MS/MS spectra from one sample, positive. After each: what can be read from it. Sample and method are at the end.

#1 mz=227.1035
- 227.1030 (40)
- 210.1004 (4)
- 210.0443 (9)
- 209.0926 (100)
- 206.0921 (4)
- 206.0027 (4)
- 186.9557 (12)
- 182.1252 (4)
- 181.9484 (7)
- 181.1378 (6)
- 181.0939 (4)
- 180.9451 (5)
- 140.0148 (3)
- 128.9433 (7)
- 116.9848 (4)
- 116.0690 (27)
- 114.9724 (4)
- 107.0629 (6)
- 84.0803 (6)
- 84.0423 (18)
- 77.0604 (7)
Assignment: C10H15N2O4+; most likely C10H14N2O4 as [M+H]+. No structure assigned. tR 1.7 min.
Peak formulas, by exact mass: m/z 77.0604 C3H9O2+; m/z 84.0803 C5H10N+; m/z 209.0926 C10H13N2O3+; m/z 227.1030 precursor
Structure candidates for C10H14N2O4 [M+H]+, most likely first: PyroGlu-Pro, O=C1CCC(C(=O)N2CCCC2C(=O)O)N1 0.18; not listed 0.82

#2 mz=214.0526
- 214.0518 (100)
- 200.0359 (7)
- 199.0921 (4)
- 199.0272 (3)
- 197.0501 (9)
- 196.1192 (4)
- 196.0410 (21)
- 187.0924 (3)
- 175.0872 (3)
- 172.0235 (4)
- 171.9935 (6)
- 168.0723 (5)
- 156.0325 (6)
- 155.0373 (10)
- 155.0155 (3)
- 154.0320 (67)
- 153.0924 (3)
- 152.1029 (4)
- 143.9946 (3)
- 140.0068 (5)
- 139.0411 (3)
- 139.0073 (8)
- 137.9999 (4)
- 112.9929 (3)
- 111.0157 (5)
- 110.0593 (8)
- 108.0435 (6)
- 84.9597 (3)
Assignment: Best ion formula, uncertain: C9H12NO3S+. tR 2.1 min.
Peak formulas, by exact mass: m/z 108.0435 C6H6NO+; m/z 110.0593 C6H8NO+; m/z 137.9999 C6H4NOS+; m/z 154.0320 C7H8NOS+; m/z 155.0155 C7H7O2S+; m/z 196.0410 C9H10NO2S+; m/z 197.0501 C9H11NO2S+•; m/z 200.0359 C8H10NO3S+; m/z 214.0518 precursor

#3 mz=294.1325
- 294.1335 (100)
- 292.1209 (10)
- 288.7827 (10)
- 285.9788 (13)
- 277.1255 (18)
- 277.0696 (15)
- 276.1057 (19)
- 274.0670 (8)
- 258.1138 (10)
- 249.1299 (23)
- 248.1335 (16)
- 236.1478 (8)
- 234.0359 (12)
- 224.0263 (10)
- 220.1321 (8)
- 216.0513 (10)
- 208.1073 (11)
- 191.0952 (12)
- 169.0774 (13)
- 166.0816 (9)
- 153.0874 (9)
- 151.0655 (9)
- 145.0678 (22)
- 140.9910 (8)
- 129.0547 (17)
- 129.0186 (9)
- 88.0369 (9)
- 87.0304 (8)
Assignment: Best ion formula, uncertain: C15H20NO5+. A better scan would help confirm this. Some main peaks are unassigned, so the spectrum may be mixed. tR 2.1 min.

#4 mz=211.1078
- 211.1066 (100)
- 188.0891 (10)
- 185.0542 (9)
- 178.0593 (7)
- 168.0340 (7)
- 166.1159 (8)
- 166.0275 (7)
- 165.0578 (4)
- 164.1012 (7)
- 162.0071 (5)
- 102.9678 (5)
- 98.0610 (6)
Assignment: Best ion formula, uncertain: C10H15N2O3+. A better scan would help confirm this. tR 1.4 min.

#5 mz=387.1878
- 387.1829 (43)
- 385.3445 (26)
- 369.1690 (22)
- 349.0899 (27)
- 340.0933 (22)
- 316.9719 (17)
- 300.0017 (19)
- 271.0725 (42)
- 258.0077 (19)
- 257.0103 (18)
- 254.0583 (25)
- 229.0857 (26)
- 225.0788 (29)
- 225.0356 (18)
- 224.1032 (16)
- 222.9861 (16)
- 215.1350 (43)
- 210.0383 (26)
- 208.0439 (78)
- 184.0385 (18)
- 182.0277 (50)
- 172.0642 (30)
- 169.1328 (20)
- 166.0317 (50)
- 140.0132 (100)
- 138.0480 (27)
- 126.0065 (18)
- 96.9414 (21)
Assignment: Best ion formula, uncertain: C16H27N4O7+. A better scan would help confirm this. tR 2.0 min.

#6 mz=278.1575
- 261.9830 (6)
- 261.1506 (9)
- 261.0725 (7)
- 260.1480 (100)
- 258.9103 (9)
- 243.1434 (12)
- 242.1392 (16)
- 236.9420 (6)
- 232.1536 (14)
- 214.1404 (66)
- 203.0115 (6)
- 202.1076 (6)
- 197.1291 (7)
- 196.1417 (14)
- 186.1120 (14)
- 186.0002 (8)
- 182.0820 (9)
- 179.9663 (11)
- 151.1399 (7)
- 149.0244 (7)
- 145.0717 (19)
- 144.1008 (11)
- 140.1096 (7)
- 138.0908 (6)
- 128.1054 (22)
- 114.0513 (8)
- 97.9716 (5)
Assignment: Best ion formula, uncertain: C10H25NNaO6+. Another ion of the same compound would help confirm this. tR 1.1 min.

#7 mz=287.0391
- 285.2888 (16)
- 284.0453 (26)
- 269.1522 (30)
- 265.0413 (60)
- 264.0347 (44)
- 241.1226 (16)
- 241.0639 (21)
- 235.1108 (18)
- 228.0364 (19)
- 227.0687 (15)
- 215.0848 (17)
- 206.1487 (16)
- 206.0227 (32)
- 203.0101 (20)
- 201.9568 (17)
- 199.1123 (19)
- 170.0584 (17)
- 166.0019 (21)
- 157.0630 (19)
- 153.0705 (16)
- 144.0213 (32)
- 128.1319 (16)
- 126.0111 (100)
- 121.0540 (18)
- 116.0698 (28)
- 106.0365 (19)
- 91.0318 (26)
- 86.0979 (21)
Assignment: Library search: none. Formula: undetermined. Low-mass fragments fit 153.0705 C12H9+. tR 1.9 min.

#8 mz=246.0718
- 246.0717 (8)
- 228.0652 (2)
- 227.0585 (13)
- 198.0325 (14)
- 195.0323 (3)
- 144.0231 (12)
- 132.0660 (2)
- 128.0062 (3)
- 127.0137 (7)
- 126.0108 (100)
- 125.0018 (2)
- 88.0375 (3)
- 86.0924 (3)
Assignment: Likely iron adduct ion: FeC10H22OS+. tR 0.8 min.

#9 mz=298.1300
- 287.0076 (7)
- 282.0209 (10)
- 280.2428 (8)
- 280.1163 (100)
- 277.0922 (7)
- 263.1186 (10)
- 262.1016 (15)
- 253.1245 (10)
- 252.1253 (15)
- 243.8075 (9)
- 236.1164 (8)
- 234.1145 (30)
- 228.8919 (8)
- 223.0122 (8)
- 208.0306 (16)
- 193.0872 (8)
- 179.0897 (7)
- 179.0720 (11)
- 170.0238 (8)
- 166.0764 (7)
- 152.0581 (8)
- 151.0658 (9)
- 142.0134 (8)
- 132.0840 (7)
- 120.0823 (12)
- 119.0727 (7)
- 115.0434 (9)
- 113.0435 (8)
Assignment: Best ion formula, uncertain: C14H20NO6+. A better scan would help confirm this. tR 1.7 min.
Peak formulas, by exact mass: m/z 142.0134 C5H4NO4+; m/z 179.0720 C13H9N+•; m/z 280.1163 C14H18NO5+

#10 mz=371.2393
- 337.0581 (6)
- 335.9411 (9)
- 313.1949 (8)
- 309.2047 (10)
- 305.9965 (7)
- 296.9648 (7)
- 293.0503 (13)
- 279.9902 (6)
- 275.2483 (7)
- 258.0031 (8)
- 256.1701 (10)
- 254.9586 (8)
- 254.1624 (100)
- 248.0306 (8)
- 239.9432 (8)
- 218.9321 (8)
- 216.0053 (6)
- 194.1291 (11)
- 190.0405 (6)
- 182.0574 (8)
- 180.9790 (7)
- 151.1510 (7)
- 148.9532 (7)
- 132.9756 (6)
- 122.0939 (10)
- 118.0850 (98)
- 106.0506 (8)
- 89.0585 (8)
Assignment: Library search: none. Formula: undetermined. Low-mass fragments fit 118.0850 C5H12NO2+, 106.0506 C3H8NO3+, 89.0585 C4H9O2+. tR 1.2 min.

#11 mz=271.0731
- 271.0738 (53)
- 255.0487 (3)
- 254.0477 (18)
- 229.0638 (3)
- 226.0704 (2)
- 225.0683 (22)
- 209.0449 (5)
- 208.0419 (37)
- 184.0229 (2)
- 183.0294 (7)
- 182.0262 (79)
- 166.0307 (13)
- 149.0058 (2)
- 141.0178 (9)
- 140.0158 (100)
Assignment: Likely 3-(Cystein-S-yl)paracetamol, CC(=O)Nc1ccc(O)c(SCC(N)C(=O)O)c1 (C11H14N2O4S, [M+H]+). Likely class: Carboxylic acids and derivatives. tR 1.6 min.
Peak formulas, by exact mass: m/z 140.0158 C6H6NOS+; m/z 166.0307 C8H8NOS+; m/z 182.0262 C8H8NO2S+ from *Sc1cc(NC(C)=O)ccc1O; m/z 208.0419 C10H10NO2S+; m/z 225.0683 C10H13N2O2S+; m/z 254.0477 C11H12NO4S+; m/z 271.0738 precursor
Structure candidates for C11H14N2O4S [M+H]+, most likely first: 3-(Cystein-S-yl)paracetamol, CC(=O)Nc1ccc(O)c(SCC(N)C(=O)O)c1 0.76; not listed 0.24

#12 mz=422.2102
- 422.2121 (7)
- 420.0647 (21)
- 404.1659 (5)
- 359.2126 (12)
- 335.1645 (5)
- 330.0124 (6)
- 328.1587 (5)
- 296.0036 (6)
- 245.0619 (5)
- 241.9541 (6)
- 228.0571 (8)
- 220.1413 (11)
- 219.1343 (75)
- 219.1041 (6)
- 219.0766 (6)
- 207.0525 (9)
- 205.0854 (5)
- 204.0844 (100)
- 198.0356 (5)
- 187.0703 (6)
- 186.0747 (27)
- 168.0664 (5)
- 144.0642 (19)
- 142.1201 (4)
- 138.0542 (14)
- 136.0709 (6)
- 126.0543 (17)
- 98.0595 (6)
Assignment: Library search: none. Formula candidates: C21H32N3O4S+, score 0.12. tR 0.6 min.

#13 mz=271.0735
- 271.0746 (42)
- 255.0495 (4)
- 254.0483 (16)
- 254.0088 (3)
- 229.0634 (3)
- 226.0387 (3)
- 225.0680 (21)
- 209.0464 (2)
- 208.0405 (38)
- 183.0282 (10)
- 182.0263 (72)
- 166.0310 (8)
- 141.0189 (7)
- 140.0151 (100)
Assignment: Best ion formula, uncertain: C11H15N2O4S+. This spectrum alone may not be enough to confirm it. tR 1.1 min.

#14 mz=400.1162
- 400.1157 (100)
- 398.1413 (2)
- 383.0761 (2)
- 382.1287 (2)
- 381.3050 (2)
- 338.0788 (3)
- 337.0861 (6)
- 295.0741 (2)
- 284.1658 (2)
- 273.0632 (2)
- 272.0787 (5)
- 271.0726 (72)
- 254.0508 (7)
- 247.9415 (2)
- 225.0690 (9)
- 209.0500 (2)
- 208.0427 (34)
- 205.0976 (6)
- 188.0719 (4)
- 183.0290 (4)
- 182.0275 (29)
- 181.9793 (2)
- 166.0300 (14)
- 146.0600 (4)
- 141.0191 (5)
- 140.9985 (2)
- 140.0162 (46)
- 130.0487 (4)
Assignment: Likely CC(=O)Nc1ccc(O)c(SCC(NC(=O)CCC(N)C(=O)O)C(=O)O)c1 (C16H21N3O7S, [M+H]+). Likely class: Carboxylic acids and derivatives. tR 2.1 min.
Peak formulas, by exact mass: m/z 130.0487 C5H8NO3+ from *C(=O)CCC(N)C(=O)O; m/z 140.0162 C6H6NOS+; m/z 146.0600 C9H8NO+; m/z 182.0275 C8H8NO2S+ from *Sc1cc(NC(C)=O)ccc1O; m/z 205.0976 C11H13N2O2+; m/z 208.0427 C10H10NO2S+; m/z 225.0690 C10H13N2O2S+; m/z 271.0726 C11H15N2O4S+ from *NC(CSc1cc(NC(C)=O)ccc1O)C(=O)O; m/z 337.0861 C15H17N2O5S+; m/z 338.0788 C14H16N3O5S+; m/z 400.1157 precursor
Structure candidates for C16H21N3O7S [M+H]+, most likely first: CC(=O)Nc1ccc(O)c(SCC(NC(=O)CCC(N)C(=O)O)C(=O)O)c1 0.73; not listed 0.27

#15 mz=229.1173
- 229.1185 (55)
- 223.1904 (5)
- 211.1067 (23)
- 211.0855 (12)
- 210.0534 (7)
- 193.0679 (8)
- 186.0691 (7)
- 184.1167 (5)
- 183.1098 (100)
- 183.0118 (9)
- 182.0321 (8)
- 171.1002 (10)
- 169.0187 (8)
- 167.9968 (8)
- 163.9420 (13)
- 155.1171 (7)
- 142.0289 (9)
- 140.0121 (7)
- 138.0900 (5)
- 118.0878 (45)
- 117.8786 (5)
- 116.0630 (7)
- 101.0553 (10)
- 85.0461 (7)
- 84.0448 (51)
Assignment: Composition C10H17N2O4+; not identified further. tR 2.1 min.

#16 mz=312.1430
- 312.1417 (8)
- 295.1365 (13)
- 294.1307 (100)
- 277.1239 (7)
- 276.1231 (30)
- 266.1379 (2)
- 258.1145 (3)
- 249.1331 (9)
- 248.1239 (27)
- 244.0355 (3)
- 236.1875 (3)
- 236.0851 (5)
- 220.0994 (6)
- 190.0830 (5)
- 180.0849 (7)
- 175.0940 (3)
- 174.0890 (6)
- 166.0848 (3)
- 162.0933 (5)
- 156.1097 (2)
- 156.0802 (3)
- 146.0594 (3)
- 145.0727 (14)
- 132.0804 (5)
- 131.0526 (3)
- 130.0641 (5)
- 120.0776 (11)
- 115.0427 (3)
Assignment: C15H22NO6+; most likely C15H21NO6 as [M+H]+. No structure assigned. tR 2.1 min.

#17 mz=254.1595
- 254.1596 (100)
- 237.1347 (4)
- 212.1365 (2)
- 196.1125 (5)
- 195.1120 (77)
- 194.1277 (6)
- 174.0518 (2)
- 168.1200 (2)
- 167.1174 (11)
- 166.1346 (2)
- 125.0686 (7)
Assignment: [M+H]+ of C11H19N5O2; a weak lead is Verpacamide A, NC(N)=NCCCC1NC(=O)C2CCCN2C1=O or something close to it. Likely class: Carboxylic acids and derivatives. tR 0.6 min.
Peak formulas, by exact mass: m/z 167.1174 C9H15N2O+; m/z 194.1277 C10H16N3O+; m/z 195.1120 C10H15N2O2+; m/z 237.1347 C11H17N4O2+; m/z 254.1596 precursor
Structure candidates for C11H19N5O2 [M+H]+, most likely first: Verpacamide A, NC(N)=NCCCC1NC(=O)C2CCCN2C1=O 0.59; not listed 0.41

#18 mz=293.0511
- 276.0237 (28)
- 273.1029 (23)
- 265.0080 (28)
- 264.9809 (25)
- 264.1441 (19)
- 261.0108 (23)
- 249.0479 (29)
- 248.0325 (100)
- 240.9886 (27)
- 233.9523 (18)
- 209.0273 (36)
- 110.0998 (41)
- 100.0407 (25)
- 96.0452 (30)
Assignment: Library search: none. Formula: undetermined. Mass differences fit NH3 to 276.0237. Low-mass fragments fit 96.0452 C5H6NO+. tR 1.5 min.

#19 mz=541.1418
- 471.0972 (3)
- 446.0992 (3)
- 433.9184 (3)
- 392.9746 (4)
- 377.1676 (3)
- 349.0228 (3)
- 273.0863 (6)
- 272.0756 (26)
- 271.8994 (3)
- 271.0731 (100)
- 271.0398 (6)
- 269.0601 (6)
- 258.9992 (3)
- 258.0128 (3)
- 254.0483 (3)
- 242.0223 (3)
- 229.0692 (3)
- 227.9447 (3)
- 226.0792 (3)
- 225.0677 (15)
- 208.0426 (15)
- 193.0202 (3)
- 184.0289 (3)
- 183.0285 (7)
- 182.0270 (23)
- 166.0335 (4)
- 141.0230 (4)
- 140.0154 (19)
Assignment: Composition C22H29N4O8S2+; not identified further. A better scan would help confirm this. tR 1.6 min.
Peak formulas, by exact mass: m/z 140.0154 C6H6NOS+; m/z 141.0230 C4H5N4S+; m/z 182.0270 C8H8NO2S+; m/z 208.0426 C10H10NO2S+; m/z 225.0677 C10H13N2O2S+

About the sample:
Species: Homo sapiens
Instrument: maXis
Study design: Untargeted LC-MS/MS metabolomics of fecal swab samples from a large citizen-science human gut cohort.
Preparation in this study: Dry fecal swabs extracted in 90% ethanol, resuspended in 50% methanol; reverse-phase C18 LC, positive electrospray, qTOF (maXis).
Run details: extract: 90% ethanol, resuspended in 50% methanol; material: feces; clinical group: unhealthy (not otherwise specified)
Study: AmericanGut3K dataset
Tags: Fecal
